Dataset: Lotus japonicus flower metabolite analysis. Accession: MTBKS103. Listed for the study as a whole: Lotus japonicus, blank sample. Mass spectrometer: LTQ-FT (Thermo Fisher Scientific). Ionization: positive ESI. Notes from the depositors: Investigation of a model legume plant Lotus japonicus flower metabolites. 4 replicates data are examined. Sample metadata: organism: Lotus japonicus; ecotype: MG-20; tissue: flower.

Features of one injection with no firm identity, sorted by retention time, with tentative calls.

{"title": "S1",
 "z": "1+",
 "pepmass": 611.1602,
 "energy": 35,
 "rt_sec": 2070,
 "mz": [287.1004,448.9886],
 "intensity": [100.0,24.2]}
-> Composition C27H31O16+; not identified further. This scan alone may not settle the call. Some main peaks are unassigned, so the spectrum may be mixed.

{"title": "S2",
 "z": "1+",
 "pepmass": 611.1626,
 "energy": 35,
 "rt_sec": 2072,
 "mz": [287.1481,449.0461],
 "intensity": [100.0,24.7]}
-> Composition C27H31O16+; not identified further. This scan alone may not settle the call. (p = 0.92).
Peak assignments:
- 287.1481: C14H23O6+
Possible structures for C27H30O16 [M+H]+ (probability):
- Cyanidin-3,5-di-O-glucoside, [O-]c1cc(-c2[o+]c3cc(O)cc(OC4OC(CO)C(O)C(O)C4O)c3cc2OC2OC(CO)C(O)C(O)C2O)ccc1O (0.30)
- Cyanidin-3-O-sophoroside, [O-]c1cc(-c2[o+]c3cc(O)cc(O)c3cc2OC2OC(CO)C(O)C(O)C2OC2OC(CO)C(O)C(O)C2O)ccc1O (0.04)
- Luteolin-7,3'-di-O-glucoside, O=c1cc(-c2ccc(O)c(OC3OC(CO)C(O)C(O)C3O)c2)oc2cc(OC3OC(CO)C(O)C(O)C3O)cc(O)c12 (0.03)
- other (0.63)

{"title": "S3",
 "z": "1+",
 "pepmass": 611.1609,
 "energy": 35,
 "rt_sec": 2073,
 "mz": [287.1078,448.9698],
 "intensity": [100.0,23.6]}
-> Composition C27H31O16+; not identified further. This scan alone may not settle the call. (p = 0.92).
Peak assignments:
- 287.1078: C20H15O2+
Possible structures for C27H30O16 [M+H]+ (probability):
- Cyanidin-3,5-di-O-glucoside, [O-]c1cc(-c2[o+]c3cc(O)cc(OC4OC(CO)C(O)C(O)C4O)c3cc2OC2OC(CO)C(O)C(O)C2O)ccc1O (0.30)
- Cyanidin-3-O-sophoroside, [O-]c1cc(-c2[o+]c3cc(O)cc(O)c3cc2OC2OC(CO)C(O)C(O)C2OC2OC(CO)C(O)C(O)C2O)ccc1O (0.04)
- Luteolin-7,3'-di-O-glucoside, O=c1cc(-c2ccc(O)c(OC3OC(CO)C(O)C(O)C3O)c2)oc2cc(OC3OC(CO)C(O)C(O)C3O)cc(O)c12 (0.03)
- other (0.63)

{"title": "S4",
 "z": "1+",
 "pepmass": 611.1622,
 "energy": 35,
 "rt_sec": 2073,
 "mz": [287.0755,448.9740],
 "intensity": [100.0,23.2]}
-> Composition C27H31O16+; not identified further. This scan alone may not settle the call. (p = 0.92).
Peak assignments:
- 287.0755: C12H15O8+
Possible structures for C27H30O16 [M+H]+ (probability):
- Cyanidin-3,5-di-O-glucoside, [O-]c1cc(-c2[o+]c3cc(O)cc(OC4OC(CO)C(O)C(O)C4O)c3cc2OC2OC(CO)C(O)C(O)C2O)ccc1O (0.30)
- Cyanidin-3-O-sophoroside, [O-]c1cc(-c2[o+]c3cc(O)cc(O)c3cc2OC2OC(CO)C(O)C(O)C2OC2OC(CO)C(O)C(O)C2O)ccc1O (0.04)
- Luteolin-7,3'-di-O-glucoside, O=c1cc(-c2ccc(O)c(OC3OC(CO)C(O)C(O)C3O)c2)oc2cc(OC3OC(CO)C(O)C(O)C3O)cc(O)c12 (0.03)
- other (0.63)

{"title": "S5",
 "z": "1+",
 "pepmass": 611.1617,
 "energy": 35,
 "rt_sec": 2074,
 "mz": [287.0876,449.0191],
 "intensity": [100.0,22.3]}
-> Composition C27H31O16+; not identified further. This scan alone may not settle the call. (p = 0.92).
Peak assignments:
- 449.0191: C15H13O16+
Possible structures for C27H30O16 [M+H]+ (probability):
- Cyanidin-3,5-di-O-glucoside, [O-]c1cc(-c2[o+]c3cc(O)cc(OC4OC(CO)C(O)C(O)C4O)c3cc2OC2OC(CO)C(O)C(O)C2O)ccc1O (0.30)
- Cyanidin-3-O-sophoroside, [O-]c1cc(-c2[o+]c3cc(O)cc(O)c3cc2OC2OC(CO)C(O)C(O)C2OC2OC(CO)C(O)C(O)C2O)ccc1O (0.04)
- Luteolin-7,3'-di-O-glucoside, O=c1cc(-c2ccc(O)c(OC3OC(CO)C(O)C(O)C3O)c2)oc2cc(OC3OC(CO)C(O)C(O)C3O)cc(O)c12 (0.03)
- other (0.63)

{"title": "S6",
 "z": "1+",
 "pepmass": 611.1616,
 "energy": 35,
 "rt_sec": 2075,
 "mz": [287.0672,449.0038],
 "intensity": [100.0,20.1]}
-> Composition C27H31O16+; not identified further. This scan alone may not settle the call. Some main peaks are unassigned, so the spectrum may be mixed.

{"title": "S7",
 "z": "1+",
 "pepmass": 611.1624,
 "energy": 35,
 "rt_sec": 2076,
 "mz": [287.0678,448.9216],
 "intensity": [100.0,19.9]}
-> Composition C27H31O16+; not identified further. This scan alone may not settle the call. (p = 0.92).
Peak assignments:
- 287.0678: C19H11O3+
Possible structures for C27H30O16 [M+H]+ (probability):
- Cyanidin-3,5-di-O-glucoside, [O-]c1cc(-c2[o+]c3cc(O)cc(OC4OC(CO)C(O)C(O)C4O)c3cc2OC2OC(CO)C(O)C(O)C2O)ccc1O (0.30)
- Cyanidin-3-O-sophoroside, [O-]c1cc(-c2[o+]c3cc(O)cc(O)c3cc2OC2OC(CO)C(O)C(O)C2OC2OC(CO)C(O)C(O)C2O)ccc1O (0.04)
- Luteolin-7,3'-di-O-glucoside, O=c1cc(-c2ccc(O)c(OC3OC(CO)C(O)C(O)C3O)c2)oc2cc(OC3OC(CO)C(O)C(O)C3O)cc(O)c12 (0.03)
- other (0.63)

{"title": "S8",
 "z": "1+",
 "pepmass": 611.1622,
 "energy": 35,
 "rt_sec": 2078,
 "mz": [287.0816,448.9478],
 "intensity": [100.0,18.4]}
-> Composition C27H31O16+; not identified further. This scan alone may not settle the call. Some main peaks are unassigned, so the spectrum may be mixed.

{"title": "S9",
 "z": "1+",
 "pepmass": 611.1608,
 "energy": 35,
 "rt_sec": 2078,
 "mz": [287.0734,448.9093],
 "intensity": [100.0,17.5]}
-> Composition C27H31O16+; not identified further. This scan alone may not settle the call. (p = 0.92).
Peak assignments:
- 287.0734: C12H15O8+
Possible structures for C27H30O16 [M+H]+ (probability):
- Cyanidin-3,5-di-O-glucoside, [O-]c1cc(-c2[o+]c3cc(O)cc(OC4OC(CO)C(O)C(O)C4O)c3cc2OC2OC(CO)C(O)C(O)C2O)ccc1O (0.30)
- Cyanidin-3-O-sophoroside, [O-]c1cc(-c2[o+]c3cc(O)cc(O)c3cc2OC2OC(CO)C(O)C(O)C2OC2OC(CO)C(O)C(O)C2O)ccc1O (0.04)
- Luteolin-7,3'-di-O-glucoside, O=c1cc(-c2ccc(O)c(OC3OC(CO)C(O)C(O)C3O)c2)oc2cc(OC3OC(CO)C(O)C(O)C3O)cc(O)c12 (0.03)
- other (0.63)

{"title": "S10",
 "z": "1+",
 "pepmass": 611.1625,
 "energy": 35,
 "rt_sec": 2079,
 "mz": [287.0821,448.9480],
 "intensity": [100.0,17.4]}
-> Composition C27H31O16+; not identified further. This scan alone may not settle the call. Some main peaks are unassigned, so the spectrum may be mixed.

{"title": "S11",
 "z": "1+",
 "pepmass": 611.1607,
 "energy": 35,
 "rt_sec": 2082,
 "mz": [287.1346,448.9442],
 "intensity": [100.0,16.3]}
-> Composition C27H31O16+; not identified further. This scan alone may not settle the call.

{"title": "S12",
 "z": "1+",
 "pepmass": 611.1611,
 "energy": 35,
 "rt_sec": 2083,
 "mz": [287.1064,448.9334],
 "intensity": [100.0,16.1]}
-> Composition C27H31O16+; not identified further. This scan alone may not settle the call. (p = 0.92).
Peak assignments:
- 287.1064: C20H15O2+
Possible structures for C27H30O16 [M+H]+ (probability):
- Cyanidin-3,5-di-O-glucoside, [O-]c1cc(-c2[o+]c3cc(O)cc(OC4OC(CO)C(O)C(O)C4O)c3cc2OC2OC(CO)C(O)C(O)C2O)ccc1O (0.30)
- Cyanidin-3-O-sophoroside, [O-]c1cc(-c2[o+]c3cc(O)cc(O)c3cc2OC2OC(CO)C(O)C(O)C2OC2OC(CO)C(O)C(O)C2O)ccc1O (0.04)
- Luteolin-7,3'-di-O-glucoside, O=c1cc(-c2ccc(O)c(OC3OC(CO)C(O)C(O)C3O)c2)oc2cc(OC3OC(CO)C(O)C(O)C3O)cc(O)c12 (0.03)
- other (0.63)

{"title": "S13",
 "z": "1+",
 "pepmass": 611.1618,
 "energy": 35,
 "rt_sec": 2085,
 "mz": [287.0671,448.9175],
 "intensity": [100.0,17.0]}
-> Composition C27H31O16+; not identified further. This scan alone may not settle the call. Some main peaks are unassigned, so the spectrum may be mixed.

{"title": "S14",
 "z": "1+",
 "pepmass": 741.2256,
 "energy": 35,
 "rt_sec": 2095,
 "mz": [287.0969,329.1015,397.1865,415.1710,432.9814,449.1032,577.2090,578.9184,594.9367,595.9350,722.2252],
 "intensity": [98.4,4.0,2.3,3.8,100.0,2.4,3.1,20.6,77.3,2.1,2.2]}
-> Best ion formula, uncertain: C33H41O19+. Some main peaks are unassigned, so the spectrum may be mixed.

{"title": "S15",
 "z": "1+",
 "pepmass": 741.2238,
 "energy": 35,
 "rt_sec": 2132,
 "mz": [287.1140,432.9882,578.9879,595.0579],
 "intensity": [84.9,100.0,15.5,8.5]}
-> Best ion formula, uncertain: C33H41O19+. (p = 0.66).
Peak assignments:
- 287.1140: C13H19O7+
- 432.9882: C14H9O16+
